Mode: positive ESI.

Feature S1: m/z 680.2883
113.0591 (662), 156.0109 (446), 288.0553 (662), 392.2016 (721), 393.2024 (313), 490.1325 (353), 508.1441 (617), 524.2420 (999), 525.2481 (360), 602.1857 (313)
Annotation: No confident match or formula. It comes off at 4.6 min.

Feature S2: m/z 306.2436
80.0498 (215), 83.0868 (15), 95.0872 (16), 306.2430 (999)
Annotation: Tentative composition C19H32NO2+. It comes off at 4.6 min.

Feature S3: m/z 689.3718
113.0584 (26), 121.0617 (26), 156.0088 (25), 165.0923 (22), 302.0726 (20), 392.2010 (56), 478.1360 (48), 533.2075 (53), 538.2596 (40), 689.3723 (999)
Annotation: Composition C32H58NaO14+; not identified further. This ion alone may not settle the call. It comes off at 4.7 min.

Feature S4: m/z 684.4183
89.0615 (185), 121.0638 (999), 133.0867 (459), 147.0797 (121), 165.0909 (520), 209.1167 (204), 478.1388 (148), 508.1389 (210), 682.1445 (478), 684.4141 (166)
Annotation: [M+NH4]+ of C32H58O14; best candidate, uncertain: OCCOCCOCCOCCOCCOCCOCCOCCOCCOCCOCCOCCOCCOc1ccccc1. Likely class: Phenol ethers. A better scan would help confirm this. It comes off at 4.7 min.
Possible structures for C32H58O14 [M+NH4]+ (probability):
  OCCOCCOCCOCCOCCOCCOCCOCCOCCOCCOCCOCCOCCOc1ccccc1 (53%)
  none of these (47%)

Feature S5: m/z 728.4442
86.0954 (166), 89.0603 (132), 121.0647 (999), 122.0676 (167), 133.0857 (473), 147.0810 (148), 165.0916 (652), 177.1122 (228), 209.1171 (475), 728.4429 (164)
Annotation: [M+NH4]+ of C34H62O15; best candidate, uncertain: OCCOCCOCCOCCOCCOCCOCCOCCOCCOCCOCCOCCOCCOCCOc1ccccc1. It comes off at 4.7 min.
Possible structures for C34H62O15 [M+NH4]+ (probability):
  OCCOCCOCCOCCOCCOCCOCCOCCOCCOCCOCCOCCOCCOCCOc1ccccc1 (66%)
  none of these (34%)

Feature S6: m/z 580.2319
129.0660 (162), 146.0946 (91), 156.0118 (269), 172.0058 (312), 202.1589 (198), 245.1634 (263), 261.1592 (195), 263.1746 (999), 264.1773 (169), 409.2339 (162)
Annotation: Tentative composition C27H38N3O9S+. It comes off at 4.8 min.

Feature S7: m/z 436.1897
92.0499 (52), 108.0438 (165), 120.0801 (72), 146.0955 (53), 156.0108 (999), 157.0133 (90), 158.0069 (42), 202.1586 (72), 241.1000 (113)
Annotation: [M+H]+ of C21H29N3O5S, probably CC(C)CN(CC(O)C(Cc1ccccc1)NC(=O)O)S(=O)(=O)c1ccc(N)cc1. It comes off at 5.2 min.
Possible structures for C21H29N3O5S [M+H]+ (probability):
  CC(C)CN(CC(O)C(Cc1ccccc1)NC(=O)O)S(=O)(=O)c1ccc(N)cc1 (74%)
  none of these (26%)

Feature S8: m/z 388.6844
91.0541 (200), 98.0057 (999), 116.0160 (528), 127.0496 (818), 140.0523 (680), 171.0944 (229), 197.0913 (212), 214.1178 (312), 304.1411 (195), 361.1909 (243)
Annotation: Small ions: 127.0496 C5H7N2O2+, 91.0541 C7H7+. Commonly read as 91.0541 (benzyl or tropylium), though other structures fit. It comes off at 5.3 min.

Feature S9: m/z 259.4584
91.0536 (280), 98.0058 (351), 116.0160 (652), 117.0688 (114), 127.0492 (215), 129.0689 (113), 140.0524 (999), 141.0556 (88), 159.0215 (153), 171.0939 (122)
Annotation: Unassigned. It comes off at 5.3 min.

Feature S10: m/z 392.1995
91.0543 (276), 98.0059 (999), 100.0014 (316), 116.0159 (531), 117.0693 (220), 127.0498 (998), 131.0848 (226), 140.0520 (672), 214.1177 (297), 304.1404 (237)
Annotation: [M+H]+ of C20H29N3O3S; best candidate, uncertain: CC(C)CN(CC(O)C(N)Cc1ccccc1)S(=O)(=O)c1ccc(N)cc1. A better scan would help confirm this. It comes off at 5.3 min.
Possible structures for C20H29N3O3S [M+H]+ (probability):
  CC(C)CN(CC(O)C(N)Cc1ccccc1)S(=O)(=O)c1ccc(N)cc1 (63%)
  none of these (37%)

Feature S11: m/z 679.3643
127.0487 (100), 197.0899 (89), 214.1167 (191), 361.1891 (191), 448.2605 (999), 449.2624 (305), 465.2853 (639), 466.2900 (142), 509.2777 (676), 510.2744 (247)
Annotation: Tentatively CC(C)c1nc(CN(C)C(=O)NC(CCN2CCOCC2)C(=O)NC(CCC(Cc2ccccc2)NC(=O)O)Cc2ccccc2)cs1 or a related isomer (C36H50N6O5S, [M+H]+). It comes off at 5.3 min.
Possible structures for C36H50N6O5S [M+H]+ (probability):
  CC(C)c1nc(CN(C)C(=O)NC(CCN2CCOCC2)C(=O)NC(CCC(Cc2ccccc2)NC(=O)O)Cc2ccccc2)cs1 (39%)
  none of these (61%)

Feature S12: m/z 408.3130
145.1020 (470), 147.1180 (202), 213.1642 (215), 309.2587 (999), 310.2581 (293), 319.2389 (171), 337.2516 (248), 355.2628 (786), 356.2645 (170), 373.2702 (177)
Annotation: Tentative composition C24H42NO4+. A better scan would help confirm this. It comes off at 5.7 min.

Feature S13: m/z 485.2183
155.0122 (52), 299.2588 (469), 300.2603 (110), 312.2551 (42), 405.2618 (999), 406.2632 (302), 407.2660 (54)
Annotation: Tentative composition C22H38NaO8S+. It comes off at 6.0 min.

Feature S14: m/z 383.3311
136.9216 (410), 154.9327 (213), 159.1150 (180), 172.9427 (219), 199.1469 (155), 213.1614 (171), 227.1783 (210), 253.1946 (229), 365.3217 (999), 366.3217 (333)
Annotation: Composition C27H43O+; not identified further. It comes off at 6.1 min.

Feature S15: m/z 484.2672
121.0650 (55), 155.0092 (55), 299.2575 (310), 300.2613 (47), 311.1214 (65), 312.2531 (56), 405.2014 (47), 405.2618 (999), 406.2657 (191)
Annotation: Probably LPS 15:0, C21H42NO9P, as [M+H]+. It comes off at 6.1 min.

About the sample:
Organism or sample type: Homo sapiens
Acquired on: maXis
Preparation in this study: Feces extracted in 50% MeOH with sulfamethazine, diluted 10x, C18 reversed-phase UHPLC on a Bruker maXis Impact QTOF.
Treatment: with buffer
Material: feces
Method: C18 RP-UHPLC, Bruker maXis Impact
Extract: 50% methanol
Clinical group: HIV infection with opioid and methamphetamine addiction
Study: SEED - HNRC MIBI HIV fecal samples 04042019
